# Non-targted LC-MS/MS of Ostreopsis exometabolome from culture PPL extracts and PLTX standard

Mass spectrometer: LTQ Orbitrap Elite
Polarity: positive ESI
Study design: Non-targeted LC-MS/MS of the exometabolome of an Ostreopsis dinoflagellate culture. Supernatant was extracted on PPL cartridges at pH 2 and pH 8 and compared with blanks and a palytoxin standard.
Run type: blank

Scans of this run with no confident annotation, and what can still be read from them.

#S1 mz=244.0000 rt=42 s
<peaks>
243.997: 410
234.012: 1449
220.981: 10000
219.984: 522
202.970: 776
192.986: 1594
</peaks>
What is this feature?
Reads as inorganic or metal-containing ion.

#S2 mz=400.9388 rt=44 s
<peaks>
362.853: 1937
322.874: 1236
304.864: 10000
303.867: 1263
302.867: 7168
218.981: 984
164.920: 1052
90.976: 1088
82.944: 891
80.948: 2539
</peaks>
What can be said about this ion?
Reads as inorganic or metal-containing ion.

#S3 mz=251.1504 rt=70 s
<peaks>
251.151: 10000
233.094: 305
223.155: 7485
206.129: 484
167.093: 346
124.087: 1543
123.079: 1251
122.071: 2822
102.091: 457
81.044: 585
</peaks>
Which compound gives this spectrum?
Likely formula C12H18N4O2 ([M+H]+, ion C12H19N4O2+). Class: Diazines.
Peaks: 251.151 C12H19N4O2+ (precursor); 223.155 C11H19N4O+ (loss of CO); 206.129 C11H16N3O+ (loss of CH3NO); 167.093 C7H11N4O+ (loss of C5H8O); 124.087 C6H10N3+ (loss of C6H9NO2); 122.071 C6H8N3+ (loss of C6H11NO2); 102.091 C5H12NO+ (loss of C7H7N3O); 81.044 C4H5N2+ (loss of C8H14N2O2)
Ranked candidates for C12H18N4O2 [M+H]+: CC(=CCCO)N(C=O)Cc1cnc(C)nc1N: 30%; CCC(=O)C(C)N(C=O)Cc1cnc(C)nc1N (in silico): 6%; other: 64%

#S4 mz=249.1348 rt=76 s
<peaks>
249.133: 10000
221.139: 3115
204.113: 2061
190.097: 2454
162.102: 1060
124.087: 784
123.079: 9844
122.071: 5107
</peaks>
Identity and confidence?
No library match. Formula candidates: C12H17N4O2+ (94% of fragment height). Assuming C12H17N4O2+: main product ions: 204.113 C11H14N3O+, 190.097 C10H12N3O+, 162.102 C9H12N3+, 124.087 C6H10N3+, 122.071 C6H8N3+. Losses from the precursor: CO to 221.139, CH3NO to 204.113.

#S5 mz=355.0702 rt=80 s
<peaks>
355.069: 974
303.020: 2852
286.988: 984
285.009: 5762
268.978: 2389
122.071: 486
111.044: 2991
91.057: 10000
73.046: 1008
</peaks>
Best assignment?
Reads as siloxane background ion.

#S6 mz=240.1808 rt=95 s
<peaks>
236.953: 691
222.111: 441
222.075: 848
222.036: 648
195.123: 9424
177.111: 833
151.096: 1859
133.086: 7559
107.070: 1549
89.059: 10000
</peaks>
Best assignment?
[M+NH4]+ of C10H22O5, probably 3,6,9,12-Tetraoxatetradecan-1-ol, CCOCCOCCOCCOCCO. Class: Organooxygen compounds.
Peaks: 195.123 C8H19O5+ (loss of C2H7N); 177.111 C8H17O4+ (loss of C2H9NO); 151.096 C6H15O4+ from *OCCOCCOCCO; 107.070 C4H11O3+ from *OCCOCCO; 89.059 C4H9O2+ (loss of C6H17NO3)
Ranked candidates for C10H22O5 [M+NH4]+: 3,6,9,12-Tetraoxatetradecan-1-ol, CCOCCOCCOCCOCCO: 71%; other: 29%

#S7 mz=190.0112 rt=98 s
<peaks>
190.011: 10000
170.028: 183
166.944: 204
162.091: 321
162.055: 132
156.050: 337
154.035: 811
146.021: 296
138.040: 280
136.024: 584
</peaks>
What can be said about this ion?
Ion formula C7H5NNaO4+; adduct and structure open. Another ion of the same compound would help confirm this.

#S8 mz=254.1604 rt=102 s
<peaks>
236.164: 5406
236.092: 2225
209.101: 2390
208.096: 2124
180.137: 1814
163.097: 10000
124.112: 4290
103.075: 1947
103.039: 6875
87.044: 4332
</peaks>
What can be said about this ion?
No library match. No confident formula. Losses from the precursor: C3H9NO2 to 163.097. Low-mass fragments fit 103.075 C5H11O2+.

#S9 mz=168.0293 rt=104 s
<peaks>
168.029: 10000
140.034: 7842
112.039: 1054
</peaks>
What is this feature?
Tentatively 2,6-Pyridinedicarboxylic acid, O=C(O)c1cccc(C(=O)O)n1 (C7H5NO4, [M+H]+). Class: Pyridines and derivatives.
Peaks: 168.029 C7H6NO4+ (precursor); 140.034 C6H6NO3+ (loss of CO); 112.039 C5H6NO2+ (loss of C2O2)
Ranked candidates for C7H5NO4 [M+H]+: 2,6-Pyridinedicarboxylic acid, O=C(O)c1cccc(C(=O)O)n1: 52%; 6-formyl-5-hydroxypyridine-2-carboxylic acid, O=Cc1nc(C(=O)O)ccc1O: 5%; 6-formyl-4-oxo-1H-pyridine-2-carboxylic acid, O=Cc1cc(=O)cc(C(=O)O)[nH]1: 3%; other: 40%

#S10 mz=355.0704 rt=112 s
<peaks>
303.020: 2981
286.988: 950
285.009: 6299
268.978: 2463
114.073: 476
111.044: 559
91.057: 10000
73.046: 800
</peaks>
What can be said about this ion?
Reads as siloxane background ion.

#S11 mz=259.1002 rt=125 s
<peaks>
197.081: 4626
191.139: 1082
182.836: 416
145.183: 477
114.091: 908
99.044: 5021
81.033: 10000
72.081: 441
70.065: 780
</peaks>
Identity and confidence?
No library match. Formula candidates: C12H19O4S+ (40% of fragment height). Low-mass fragments fit 99.044 C5H7O2+, 81.033 C5H5O+.

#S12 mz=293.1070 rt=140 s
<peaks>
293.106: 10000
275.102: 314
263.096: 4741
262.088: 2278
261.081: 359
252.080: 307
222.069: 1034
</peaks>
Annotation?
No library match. Formula candidates: C13H17N4O2S+ (81% of fragment height). If right, neutral C13H16N4O2S, [M+H]+. Assuming C13H17N4O2S+: fragment formulas: 263.096 C12H15N4OS+, 261.081 C12H13N4OS+, 252.080 C11H14N3O2S+, 222.069 C10H12N3OS+. Losses from the precursor: CH2O to 263.096.

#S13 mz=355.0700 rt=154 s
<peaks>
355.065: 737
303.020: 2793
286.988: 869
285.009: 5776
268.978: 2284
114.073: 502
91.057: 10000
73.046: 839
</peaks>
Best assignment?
Reads as siloxane background ion.

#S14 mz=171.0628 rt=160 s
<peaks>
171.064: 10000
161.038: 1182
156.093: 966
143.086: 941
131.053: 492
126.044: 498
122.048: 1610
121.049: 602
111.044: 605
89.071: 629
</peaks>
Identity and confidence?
Best ion formula, uncertain: C6H12NaO4+. The call may need more than this one scan.

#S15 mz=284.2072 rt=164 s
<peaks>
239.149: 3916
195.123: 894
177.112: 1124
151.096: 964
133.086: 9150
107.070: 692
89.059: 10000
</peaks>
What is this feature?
Tentatively 3,6,9,12,15-Pentaoxaheptadecan-1-ol, CCOCCOCCOCCOCCOCCO (C12H26O6, [M+NH4]+).
Peaks: 239.149 C10H23O6+ (loss of C2H7N); 195.123 C8H19O5+ (loss of C4H11NO); 151.096 C6H15O4+ (loss of C6H15NO2); 133.086 C6H13O3+ (loss of C6H17NO3); 107.070 C4H11O3+ (loss of C8H19NO3); 89.059 C4H9O2+ (loss of C8H21NO4)
Ranked candidates for C12H26O6 [M+NH4]+: 3,6,9,12,15-Pentaoxaheptadecan-1-ol, CCOCCOCCOCCOCCOCCO: 55%; other: 45%

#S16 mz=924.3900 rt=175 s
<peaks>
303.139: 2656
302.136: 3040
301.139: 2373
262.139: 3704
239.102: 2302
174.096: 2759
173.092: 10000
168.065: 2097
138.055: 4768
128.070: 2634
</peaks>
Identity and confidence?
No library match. No confident formula. Low-mass fragments fit 173.092 C7H13N2O3+, 168.065 C8H10NO3+, 138.055 C7H8NO2+, 128.070 C6H10NO2+.

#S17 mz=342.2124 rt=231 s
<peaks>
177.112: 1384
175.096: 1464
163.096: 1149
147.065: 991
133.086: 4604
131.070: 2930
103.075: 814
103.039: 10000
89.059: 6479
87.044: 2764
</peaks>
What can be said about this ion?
Tentatively CCOC(=O)COCCOCCOCCOCCOCCO or a related isomer (C14H28O8, [M+NH4]+).
Peaks: 177.112 C8H17O4+ (loss of C6H15NO4); 175.096 C8H15O4+ (loss of C6H17NO4); 163.096 C7H15O4+ (loss of C7H17NO4); 147.065 C6H11O4+ (loss of C8H21NO4); 133.086 C6H13O3+; 131.070 C6H11O3+; 103.075 C5H11O2+; 103.039 C4H7O3+; 89.059 C4H9O2+; 87.044 C4H7O2+
Ranked candidates for C14H28O8 [M+NH4]+: CCOC(=O)COCCOCCOCCOCCOCCO: 42%; other: 58%

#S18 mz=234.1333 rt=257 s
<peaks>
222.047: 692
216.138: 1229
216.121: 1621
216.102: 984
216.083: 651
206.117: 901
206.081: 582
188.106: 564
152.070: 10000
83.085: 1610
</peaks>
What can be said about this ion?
Best ion formula, uncertain: C10H20NO5+.
Peaks: 152.070 C8H10NO2+ (loss of C2H10O3); 83.085 C6H11+ (loss of C4H9NO5)
Ranked candidates for C10H19NO5 [M+H]+: CCOC1CC(O)N2CC(O)C(O)C2C1O: 11%; COC(OC)C1(O)CC(C(C)C)OC(=O)N1: 7%; other: 82%

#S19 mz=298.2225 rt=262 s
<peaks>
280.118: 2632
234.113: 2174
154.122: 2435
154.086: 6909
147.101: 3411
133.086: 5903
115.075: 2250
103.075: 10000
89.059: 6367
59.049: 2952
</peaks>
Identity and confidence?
Best ion formula, uncertain: C13H32NO6+. A better scan would help confirm this.
Peaks: 154.122 C9H16NO+ (loss of C4H16O5); 154.086 C8H12NO2+ (loss of C5H20O4); 147.101 C7H15O3+ (loss of C6H17NO3); 133.086 C6H13O3+ (loss of C7H19NO3); 115.075 C6H11O2+ (loss of C7H21NO4); 103.075 C5H11O2+ (loss of C8H21NO4); 89.059 C4H9O2+; 59.049 C3H7O+

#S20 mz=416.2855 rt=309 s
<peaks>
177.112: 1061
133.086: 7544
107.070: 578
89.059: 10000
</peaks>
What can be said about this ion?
Likely formula C18H38O9 ([M+NH4]+, ion C18H42NO9+).
Peaks: 177.112 C8H17O4+; 133.086 C6H13O3+; 107.070 C4H11O3+; 89.059 C4H9O2+
Ranked candidates for C18H38O9 [M+NH4]+: 3,6,9,12,15,18,21,24-octaoxahexacosan-1-ol, CCOCCOCCOCCOCCOCCOCCOCCOCCO: 41%; other: 59%

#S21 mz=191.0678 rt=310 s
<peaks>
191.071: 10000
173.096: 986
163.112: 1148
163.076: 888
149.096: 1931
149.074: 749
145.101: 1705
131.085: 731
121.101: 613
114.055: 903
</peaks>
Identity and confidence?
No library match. No confident formula. Low-mass fragments fit 114.055 C5H8NO2+.

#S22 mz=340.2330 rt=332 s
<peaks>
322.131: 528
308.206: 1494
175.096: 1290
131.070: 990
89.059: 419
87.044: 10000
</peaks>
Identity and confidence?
Likely formula C15H30O7 ([M+NH4]+, ion C15H34NO7+). A better scan would help confirm this.
Peaks: 308.206 C14H30NO6+ (loss of CH4O); 175.096 C8H15O4+ (loss of C7H19NO3); 131.070 C6H11O3+; 89.059 C4H9O2+; 87.044 C4H7O2+

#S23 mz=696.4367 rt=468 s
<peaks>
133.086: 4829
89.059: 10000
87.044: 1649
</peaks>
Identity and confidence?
[M+NH4]+ of C30H62O16, probably HO-PEG15-OH, OCCOCCOCCOCCOCCOCCOCCOCCOCCOCCOCCOCCOCCOCCOCCO.
Peaks: 133.086 C6H13O3+ from *CCOCCOCCO; 89.059 C4H9O2+ from *CCOCCO; 87.044 C4H7O2+
Ranked candidates for C30H62O16 [M+NH4]+: HO-PEG15-OH, OCCOCCOCCOCCOCCOCCOCCOCCOCCOCCOCCOCCOCCOCCOCCO: 88%; other: 12%

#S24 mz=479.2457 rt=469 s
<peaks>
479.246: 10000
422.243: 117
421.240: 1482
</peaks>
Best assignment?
Likely formula C20H40O11 ([M+Na]+, ion C20H40NaO11+). Another ion of the same compound would help confirm this.
Peaks: 479.246 C20H40NaO11+ (precursor); 421.240 C18H38NaO9+ (loss of C2H2O2)

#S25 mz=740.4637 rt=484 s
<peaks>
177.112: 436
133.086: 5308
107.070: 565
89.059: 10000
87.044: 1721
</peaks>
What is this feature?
[M+NH4]+ of C32H66O17, probably HO-PEG16-OH, OCCOCCOCCOCCOCCOCCOCCOCCOCCOCCOCCOCCOCCOCCOCCOCCO. Class: Organooxygen compounds.
Peaks: 177.112 C8H17O4+ from *CCOCCOCCOCCO; 133.086 C6H13O3+ from *CCOCCOCCO; 107.070 C4H11O3+ from *OCCOCCO; 89.059 C4H9O2+ from *CCOCCO; 87.044 C4H7O2+
Ranked candidates for C32H66O17 [M+NH4]+: HO-PEG16-OH, OCCOCCOCCOCCOCCOCCOCCOCCOCCOCCOCCOCCOCCOCCOCCOCCO: 83%; other: 17%

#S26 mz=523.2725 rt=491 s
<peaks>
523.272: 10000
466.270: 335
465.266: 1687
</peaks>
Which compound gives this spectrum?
Best ion formula, uncertain: C22H44NaO12+.

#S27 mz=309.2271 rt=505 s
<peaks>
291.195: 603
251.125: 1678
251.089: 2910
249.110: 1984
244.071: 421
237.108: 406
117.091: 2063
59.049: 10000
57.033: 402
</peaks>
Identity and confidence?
Tentatively PPG (5), CC(O)COC(C)COC(C)COC(C)COC(C)CO (C15H32O6, [M+H]+). Class: Organooxygen compounds.
Peaks: 117.091 C6H13O2+ (loss of C9H20O4); 59.049 C3H7O+; 57.033 C3H5O+
Ranked candidates for C15H32O6 [M+H]+: PPG (5), CC(O)COC(C)COC(C)COC(C)COC(C)CO: 54%; CC(O)COC(C)COCC(C)OCC(C)OCC(C)O: 9%; CC(O)COCC(C)OC(C)COCC(C)OC(C)CO: 3%; other: 34%

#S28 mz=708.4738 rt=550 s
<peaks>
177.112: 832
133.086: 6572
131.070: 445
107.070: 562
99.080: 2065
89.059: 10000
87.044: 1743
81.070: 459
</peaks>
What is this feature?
Likely formula C32H66O15 ([M+NH4]+, ion C32H70NO15+).
Peaks: 177.112 C8H17O4+; 133.086 C6H13O3+; 131.070 C6H11O3+; 107.070 C4H11O3+; 99.080 C6H11O+; 89.059 C4H9O2+; 87.044 C4H7O2+; 81.070 C6H9+

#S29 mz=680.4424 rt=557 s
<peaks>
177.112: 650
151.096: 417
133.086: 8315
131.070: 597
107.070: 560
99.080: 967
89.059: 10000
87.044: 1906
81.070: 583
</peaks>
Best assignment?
Likely formula C30H62O15 ([M+NH4]+, ion C30H66NO15+). Class: Organooxygen compounds.
Peaks: 177.112 C8H17O4+; 151.096 C6H15O4+; 133.086 C6H13O3+; 131.070 C6H11O3+; 107.070 C4H11O3+; 99.080 C6H11O+; 89.059 C4H9O2+; 87.044 C4H7O2+; 81.070 C6H9+
Ranked candidates for C30H62O15 [M+NH4]+: CCOCCOCCOCCOCCOCCOCCOCCOCCOCCOCCOCCOCCOCCOCCO: 43%; OCCOCCOCCOCCOCCOCCOCCCCOCCOCCOCCOCCOCCOCCOCCO: 17%; other: 40%

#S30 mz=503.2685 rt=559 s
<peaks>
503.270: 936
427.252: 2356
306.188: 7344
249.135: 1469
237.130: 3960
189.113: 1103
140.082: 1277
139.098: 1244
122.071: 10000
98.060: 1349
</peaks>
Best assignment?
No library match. Formula candidates: C26H39N4O4S+ (100% of fragment height). Low-mass fragments fit 140.082 C6H10N3O+, 139.098 C6H11N4+, 122.071 C6H8N3+, 98.060 C5H8NO+.

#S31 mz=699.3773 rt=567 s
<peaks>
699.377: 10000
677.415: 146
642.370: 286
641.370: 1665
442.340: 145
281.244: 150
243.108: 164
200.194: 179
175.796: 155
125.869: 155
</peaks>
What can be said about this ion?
Likely formula C30H60O16 ([M+Na]+, ion C30H60NaO16+). Another ion of the same compound would help confirm this.
Peaks: 699.377 C30H60NaO16+ (precursor); 641.370 C28H58NaO14+ (loss of C2H2O2); 281.244 C16H34NaO2+; 243.108 C8H19O8+

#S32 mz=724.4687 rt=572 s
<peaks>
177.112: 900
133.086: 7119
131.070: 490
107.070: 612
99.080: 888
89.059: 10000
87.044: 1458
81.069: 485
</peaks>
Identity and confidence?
Best ion formula, uncertain: C32H70NO16+.
Peaks: 177.112 C8H17O4+; 133.086 C6H13O3+; 131.070 C6H11O3+; 107.070 C4H11O3+; 99.080 C6H11O+; 89.059 C4H9O2+; 87.044 C4H7O2+; 81.069 C6H9+
Ranked candidates for C32H66O16 [M+NH4]+: OCCOCCOCCOCCOCCOCCOCCOCCCCOCCOCCOCCOCCOCCOCCOCCO (in silico): 11%; CCOCCOCCOCCOCCOCCOCCOCCOCCOCCOCCOCCOCCOCCOCCOCCO: 4%; other: 85%

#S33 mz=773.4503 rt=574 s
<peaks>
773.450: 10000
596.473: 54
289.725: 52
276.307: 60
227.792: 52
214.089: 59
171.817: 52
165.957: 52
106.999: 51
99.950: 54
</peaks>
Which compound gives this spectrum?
Ion formula C34H70NaO17+; adduct and structure open. Another ion of the same compound would help confirm this.

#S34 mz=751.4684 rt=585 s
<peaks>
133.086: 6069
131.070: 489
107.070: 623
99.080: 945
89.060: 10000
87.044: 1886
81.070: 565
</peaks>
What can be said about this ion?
Best ion formula, uncertain: C34H71O17+. Another ion of the same compound would help confirm this.
Peaks: 133.086 C6H13O3+; 131.070 C6H11O3+; 107.070 C4H11O3+; 99.080 C6H11O+; 89.060 C4H9O2+; 87.044 C4H7O2+; 81.070 C6H9+
